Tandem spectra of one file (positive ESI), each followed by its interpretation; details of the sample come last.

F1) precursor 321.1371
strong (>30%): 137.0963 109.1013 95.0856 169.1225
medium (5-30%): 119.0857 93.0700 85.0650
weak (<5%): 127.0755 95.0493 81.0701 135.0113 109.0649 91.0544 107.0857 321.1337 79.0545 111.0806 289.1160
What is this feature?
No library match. Formula candidates: C14H25O6S+ (score 0.90, explains 98%); C17H22ClN2O2+ (score 0.10, explains 95%). If right, neutral C14H24O6S, [M+H]+. Under C14H25O6S+: fragments: 169.1225 C10H17O2+, 137.0963 C9H13O+, 127.0755 C7H11O2+, 119.0857 C9H11+, 109.1013 C8H13+, 95.0856 C7H11+, 93.0700 C7H9+, 85.0650 C5H9O+. Observed at 383 s.

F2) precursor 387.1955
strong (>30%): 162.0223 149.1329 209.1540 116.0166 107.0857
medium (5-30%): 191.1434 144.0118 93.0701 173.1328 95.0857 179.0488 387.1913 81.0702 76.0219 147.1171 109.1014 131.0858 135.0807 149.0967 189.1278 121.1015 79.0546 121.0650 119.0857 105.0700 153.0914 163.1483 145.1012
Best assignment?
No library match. Formula candidates: C18H31N2O5S+ (score 0.87, explains 100%). If right, neutral C18H30N2O5S, [M+H]+. Under C18H31N2O5S+: main product ions: 209.1540 C13H21O2+, 191.1434 C13H19O+, 189.1278 C13H17O+, 173.1328 C13H17+, 163.1483 C12H19+, 162.0223 C5H8NO3S+, 153.0914 C9H13O2+, 149.1329 C11H17+, 149.0967 C10H13O+, 147.1171 C11H15+, 145.1012 C11H13+, 144.0118 C5H6NO2S+, 135.0807 C9H11O+, 131.0858 C10H11+, 121.1015 C9H13+, 121.0650 C8H9O+, 119.0857 C9H11+, 116.0166 C4H6NOS+, 109.1014 C8H13+, 107.0857 C8H11+, 105.0700 C8H9+, 95.0857 C7H11+, 93.0701 C7H9+, 81.0702 C6H9+, 79.0546 C6H7+, 76.0219 C2H6NS+. Observed at 385 s.

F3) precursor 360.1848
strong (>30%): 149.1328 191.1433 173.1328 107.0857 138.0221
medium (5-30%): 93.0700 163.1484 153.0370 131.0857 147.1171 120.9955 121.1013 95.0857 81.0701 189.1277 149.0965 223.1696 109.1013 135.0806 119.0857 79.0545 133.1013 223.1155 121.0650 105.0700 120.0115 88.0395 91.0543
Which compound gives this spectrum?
Ion C17H30NO5S+, likely [M+H]+ of C17H29NO5S; structure open. Class: Carboxylic acids and derivatives. Observed at 386 s.
Peak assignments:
- 79.0545 C6H7+
- 81.0701 C6H9+
- 88.0395 C3H6NO2+
- 91.0543 C7H7+
- 93.0700 C7H9+
- 95.0857 C7H11+
- 105.0700 C8H9+
- 107.0857 C8H11+
- 109.1013 C8H13+
- 119.0857 C9H11+
- 120.0115 C3H6NO2S+
- 120.9955 C3H5O3S+
- 121.0650 C8H9O+
- 121.1013 C9H13+
- 131.0857 C10H11+
- 133.1013 C10H13+
- 135.0806 C9H11O+
- 138.0221 C3H8NO3S+
- 147.1171 C11H15+
- 149.0965 C10H13O+
- 149.1328 C11H17+
- 153.0370 C8H9OS+
- 163.1484 C12H19+ (loss of C5H11NO5S)
- 173.1328 C13H17+ (loss of C4H13NO5S)
- 189.1277 C13H17O+ (loss of C4H13NO4S)
- 191.1433 C13H19O+ (loss of C4H11NO4S)
- 223.1155 C13H19OS+ (loss of C4H11NO4)
- 223.1696 C14H23O2+ (loss of C3H7NO3S)

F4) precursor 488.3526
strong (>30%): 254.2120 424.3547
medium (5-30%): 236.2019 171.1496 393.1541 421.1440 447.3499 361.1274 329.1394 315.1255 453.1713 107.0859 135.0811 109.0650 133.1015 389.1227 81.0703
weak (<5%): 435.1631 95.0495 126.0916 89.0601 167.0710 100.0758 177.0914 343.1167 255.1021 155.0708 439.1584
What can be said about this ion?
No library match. Formula: undetermined. Low-mass fragments fit 171.1496 C9H19N2O+, 135.0811 C9H11O+, 133.1015 C10H13+, 109.0650 C7H9O+, 107.0859 C8H11+, 81.0703 C6H9+. Observed at 391 s.

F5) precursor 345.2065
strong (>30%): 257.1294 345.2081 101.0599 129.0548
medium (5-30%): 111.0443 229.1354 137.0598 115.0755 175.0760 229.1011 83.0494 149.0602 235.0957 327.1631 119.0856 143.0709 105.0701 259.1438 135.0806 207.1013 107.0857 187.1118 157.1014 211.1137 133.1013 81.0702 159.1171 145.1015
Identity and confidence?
Ion C21H29O4+, likely [M+H]+ of C21H28O4; structure open. Observed at 406 s.
Chance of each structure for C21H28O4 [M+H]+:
- Formebolone, CC12C=C(C=O)C(=O)C=C1CCC1C2C(O)CC2(C)C1CCC2(C)O (0.14)
- none of these (0.86)
Peak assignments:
- 81.0702 C6H9+
- 83.0494 C5H7O+
- 101.0599 C5H9O2+
- 105.0701 C8H9+
- 107.0857 C8H11+
- 111.0443 C6H7O2+
- 115.0755 C6H11O2+
- 119.0856 C9H11+
- 129.0548 C6H9O3+
- 133.1013 C10H13+
- 135.0806 C9H11O+
- 137.0598 C8H9O2+
- 143.0709 C7H11O3+
- 145.1015 C11H13+
- 149.0602 C9H9O2+ (loss of C12H20O2)
- 157.1014 C12H13+ (loss of C9H16O4)
- 159.1171 C12H15+ (loss of C9H14O4)
- 175.0760 C11H11O2+ (loss of C10H18O2)
- 187.1118 C13H15O+ (loss of C8H14O3)
- 207.1013 C12H15O3+ (loss of C9H14O)
- 229.1011 C18H13+ (loss of C3H16O4)
- 345.2081 C21H29O4+ (precursor)

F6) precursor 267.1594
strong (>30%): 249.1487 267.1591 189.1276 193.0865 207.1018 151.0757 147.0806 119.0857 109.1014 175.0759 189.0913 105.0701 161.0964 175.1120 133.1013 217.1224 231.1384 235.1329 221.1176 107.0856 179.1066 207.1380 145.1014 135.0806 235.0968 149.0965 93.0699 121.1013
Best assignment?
Composition C15H23O4+; not identified further. A better scan would help confirm this. Observed at 409 s.
Peak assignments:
- 93.0699 C7H9+ (loss of C8H14O4)
- 105.0701 C8H9+ (loss of C7H14O4)
- 107.0856 C8H11+ (loss of C7H12O4)
- 109.1014 C8H13+ (loss of C7H10O4)
- 119.0857 C9H11+ (loss of C6H12O4)
- 121.1013 C9H13+ (loss of C6H10O4)
- 133.1013 C10H13+ (loss of C5H10O4)
- 135.0806 C9H11O+ (loss of C6H12O3)
- 145.1014 C11H13+ (loss of C4H10O4)
- 147.0806 C10H11O+ (loss of C5H12O3)
- 149.0965 C10H13O+ (loss of C5H10O3)
- 151.0757 C9H11O2+ (loss of C6H12O2)
- 161.0964 C11H13O+ (loss of C4H10O3)
- 175.1120 C12H15O+ (loss of C3H8O3)
- 179.1066 C11H15O2+ (loss of C4H8O2)
- 189.0913 C12H13O2+ (loss of C3H10O2)
- 189.1276 C13H17O+ (loss of C2H6O3)
- 193.0865 C11H13O3+ (loss of C4H10O)
- 207.1018 C12H15O3+ (loss of C3H8O)
- 207.1380 C13H19O2+ (loss of C2H4O2)
- 217.1224 C14H17O2+ (loss of CH6O2)
- 221.1176 C13H17O3+ (loss of C2H6O)
- 231.1384 C15H19O2+ (loss of 2 H2O)
- 235.1329 C14H19O3+ (loss of CH4O)
- 249.1487 C15H21O3+ (loss of H2O)
- 267.1591 C15H23O4+ (precursor)

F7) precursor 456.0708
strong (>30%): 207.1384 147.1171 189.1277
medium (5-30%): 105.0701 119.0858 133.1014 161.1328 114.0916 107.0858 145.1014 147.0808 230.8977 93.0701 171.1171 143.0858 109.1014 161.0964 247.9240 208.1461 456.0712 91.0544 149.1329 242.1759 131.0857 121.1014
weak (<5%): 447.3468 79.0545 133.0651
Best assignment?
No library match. Formula: undetermined. Low-mass fragments fit 171.1171 C13H15+, 161.1328 C12H17+, 149.1329 C11H17+, 147.1171 C11H15+, 145.1014 C11H13+, 143.0858 C11H11+, 133.1014 C10H13+, 131.0857 C10H11+, 121.1014 C9H13+, 119.0858 C9H11+, 114.0916 C6H12NO+, 109.1014 C8H13+, 107.0858 C8H11+, 105.0701 C8H9+, 93.0701 C7H9+, 91.0544 C7H7+. Observed at 412 s.

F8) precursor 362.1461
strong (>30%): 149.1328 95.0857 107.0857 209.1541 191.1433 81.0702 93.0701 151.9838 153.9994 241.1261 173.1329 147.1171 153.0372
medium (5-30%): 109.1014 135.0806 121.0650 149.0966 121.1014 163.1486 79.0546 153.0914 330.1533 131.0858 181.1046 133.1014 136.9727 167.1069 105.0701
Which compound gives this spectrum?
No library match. Formula candidates: C16H28NO4S2+ (score 0.87, explains 100%); C15H24NO9+ (score 0.09, explains 80%). If right, neutral C16H27NO4S2, [M+H]+. Under C16H28NO4S2+: main product ions: 241.1261 C13H21O2S+, 209.1541 C13H21O2+, 191.1433 C13H19O+, 181.1046 C11H17S+, 173.1329 C13H17+, 167.1069 C10H15O2+, 163.1486 C12H19+, 153.9994 C3H8NO2S2+, 153.0914 C9H13O2+, 153.0372 C8H9OS+, 151.9838 C3H6NO2S2+, 149.1328 C11H17+, 149.0966 C10H13O+, 147.1171 C11H15+, 136.9727 C3H5O2S2+, 135.0806 C9H11O+, 133.1014 C10H13+, 131.0858 C10H11+, 121.1014 C9H13+, 121.0650 C8H9O+, 109.1014 C8H13+, 107.0857 C8H11+, 105.0701 C8H9+, 95.0857 C7H11+, 93.0701 C7H9+, 81.0702 C6H9+, 79.0546 C6H7+. Observed at 415 s.

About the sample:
Source given for the study: environmental samples
MS platform: Q Exactive
Material: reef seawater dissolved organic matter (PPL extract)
Setting: coral reef, Moorea
Extract: solid-phase extraction (PPL)
Study: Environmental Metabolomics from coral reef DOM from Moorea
